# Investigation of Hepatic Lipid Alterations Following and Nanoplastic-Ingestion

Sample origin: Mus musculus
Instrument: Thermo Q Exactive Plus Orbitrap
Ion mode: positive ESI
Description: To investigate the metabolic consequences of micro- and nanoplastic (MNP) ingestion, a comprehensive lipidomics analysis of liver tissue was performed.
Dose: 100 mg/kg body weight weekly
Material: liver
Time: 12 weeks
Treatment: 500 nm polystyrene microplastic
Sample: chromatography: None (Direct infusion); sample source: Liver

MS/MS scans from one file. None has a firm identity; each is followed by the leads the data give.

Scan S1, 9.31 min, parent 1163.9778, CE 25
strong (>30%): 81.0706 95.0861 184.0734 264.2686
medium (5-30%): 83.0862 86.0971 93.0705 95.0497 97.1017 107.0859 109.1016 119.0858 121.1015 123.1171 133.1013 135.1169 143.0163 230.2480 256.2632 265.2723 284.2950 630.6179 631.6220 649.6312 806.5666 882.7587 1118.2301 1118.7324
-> By mass alone: 109.1016 C8H13+, 107.0859 C8H11+, 97.1017 C7H13+, 95.0861 C7H11+, 95.0497 C6H7O+, 93.0705 C7H9+, 86.0971 C5H12N+, 83.0862 C6H11+, 81.0706 C6H9+.

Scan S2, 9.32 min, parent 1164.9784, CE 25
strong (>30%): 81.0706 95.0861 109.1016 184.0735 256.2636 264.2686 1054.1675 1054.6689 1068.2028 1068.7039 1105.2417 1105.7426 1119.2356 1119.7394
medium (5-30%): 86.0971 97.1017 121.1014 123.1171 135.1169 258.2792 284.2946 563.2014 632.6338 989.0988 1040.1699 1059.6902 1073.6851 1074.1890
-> By mass alone: 109.1016 C8H13+, 97.1017 C7H13+, 95.0861 C7H11+, 86.0971 C5H12N+, 81.0706 C6H9+.

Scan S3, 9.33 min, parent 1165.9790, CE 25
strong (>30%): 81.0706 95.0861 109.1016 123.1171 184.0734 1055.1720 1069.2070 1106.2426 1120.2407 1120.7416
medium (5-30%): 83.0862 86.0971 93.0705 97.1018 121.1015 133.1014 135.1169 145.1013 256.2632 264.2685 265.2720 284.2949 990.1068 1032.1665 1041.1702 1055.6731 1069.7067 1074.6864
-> By mass alone: 109.1016 C8H13+, 97.1018 C7H13+, 95.0861 C7H11+, 93.0705 C7H9+, 86.0971 C5H12N+, 83.0862 C6H11+, 81.0706 C6H9+.
